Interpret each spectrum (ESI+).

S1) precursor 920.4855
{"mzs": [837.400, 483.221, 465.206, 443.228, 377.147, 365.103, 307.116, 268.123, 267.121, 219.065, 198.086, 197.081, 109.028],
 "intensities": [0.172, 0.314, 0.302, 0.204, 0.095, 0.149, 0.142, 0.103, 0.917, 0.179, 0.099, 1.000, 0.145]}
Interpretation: [M+NH4]+ of C44H70O19; a weak lead is CC(C)C(=O)OCC1OC(OC2C(COC(=O)C(C)C)OC(OC(=O)C(C)C)C(OC(=O)C(C)C)C2OC(=O)C(C)C)C(OC(=O)C(C)C)C(OC(=O)C(C)C)C1OC(=O)C(C)C or something close to it. tR 9.6 min.
Structure candidates for C44H70O19 [M+NH4]+, most likely first: CC(C)C(=O)OCC1OC(OC2(COC(=O)C(C)C)OC(COC(=O)C(C)C)C(OC(=O)C(C)C)C2OC(=O)C(C)C)C(OC(=O)C(C)C)C(OC(=O)C(C)C)C1OC(=O)C(C)C (15%); CC(C)C(=O)OCC1OC(OC2C(COC(=O)C(C)C)OC(OC(=O)C(C)C)C(OC(=O)C(C)C)C2OC(=O)C(C)C)C(OC(=O)C(C)C)C(OC(=O)C(C)C)C1OC(=O)C(C)C (8%); CCCC(=O)OCC1OC(OC2C(COC(=O)CCC)OC(COC(=O)CCC)(OC(=O)CCC)C2OC(=O)CCC)C(OC(=O)CCC)C(OC(=O)CCC)C1OC(=O)CCC (8%); CC(C)C(=O)OCC1OC(OC2OC(COC(=O)C(C)C)C(OC(=O)C(C)C)C(OC(=O)C(C)C)C2OC(=O)C(C)C)C(OC(=O)C(C)C)C(OC(=O)C(C)C)C1OC(=O)C(C)C (7%); CCCC(=O)OCC1OC(OC2(COC(=O)CCC)OC(COC(=O)CCC)C(OC(=O)CCC)C2OC(=O)CCC)C(OC(=O)CCC)C(OC(=O)CCC)C1OC(=O)CCC (6%); something else (56%)

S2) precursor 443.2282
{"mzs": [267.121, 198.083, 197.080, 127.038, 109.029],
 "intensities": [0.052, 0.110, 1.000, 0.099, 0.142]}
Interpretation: Ion formula probably C20H36NaO9+. This scan alone may not settle the call. tR 9.2 min.

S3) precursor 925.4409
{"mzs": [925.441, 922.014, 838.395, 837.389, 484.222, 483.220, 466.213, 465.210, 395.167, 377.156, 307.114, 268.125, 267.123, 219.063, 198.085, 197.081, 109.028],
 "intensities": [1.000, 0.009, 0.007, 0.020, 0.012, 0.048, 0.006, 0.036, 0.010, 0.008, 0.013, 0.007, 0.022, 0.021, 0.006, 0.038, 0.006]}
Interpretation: Main product ions: 395.167 C18H28NaO8+, 377.156 C18H26NaO7+, 307.114 C14H20NaO6+, 267.123 C14H19O5+, 219.063 C10H12NaO4+, 197.081 C10H13O4+. [M+Na]+ of C44H70O19; a weak lead is CC(C)C(=O)OCC1OC(OC2C(COC(=O)C(C)C)OC(OC(=O)C(C)C)C(OC(=O)C(C)C)C2OC(=O)C(C)C)C(OC(=O)C(C)C)C(OC(=O)C(C)C)C1OC(=O)C(C)C or something close to it. tR 9.5 min.
Structure candidates for C44H70O19 [M+Na]+, most likely first: CC(C)C(=O)OCC1OC(OC2(COC(=O)C(C)C)OC(COC(=O)C(C)C)C(OC(=O)C(C)C)C2OC(=O)C(C)C)C(OC(=O)C(C)C)C(OC(=O)C(C)C)C1OC(=O)C(C)C (24%); CCCC(=O)OCC1OC(OC2C(COC(=O)CCC)OC(COC(=O)CCC)(OC(=O)CCC)C2OC(=O)CCC)C(OC(=O)CCC)C(OC(=O)CCC)C1OC(=O)CCC (11%); CC(C)C(=O)OCC1OC(OC2C(COC(=O)C(C)C)OC(OC(=O)C(C)C)C(OC(=O)C(C)C)C2OC(=O)C(C)C)C(OC(=O)C(C)C)C(OC(=O)C(C)C)C1OC(=O)C(C)C (8%); CC(C)C(=O)OCC1OC(OC2OC(COC(=O)C(C)C)C(OC(=O)C(C)C)C(OC(=O)C(C)C)C2OC(=O)C(C)C)C(OC(=O)C(C)C)C(OC(=O)C(C)C)C1OC(=O)C(C)C (7%); CCCC(=O)OCC1OC(OC2(COC(=O)CCC)OC(COC(=O)CCC)C(OC(=O)CCC)C2OC(=O)CCC)C(OC(=O)CCC)C(OC(=O)CCC)C1OC(=O)CCC (7%); something else (43%)

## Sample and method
Source given for the study: food metagenome
Instrument: maXis
Extract: ethanol
Method: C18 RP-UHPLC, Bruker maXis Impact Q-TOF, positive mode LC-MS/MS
Material: food and beverage
Study: Global Foodomics dataset 3500
Accession: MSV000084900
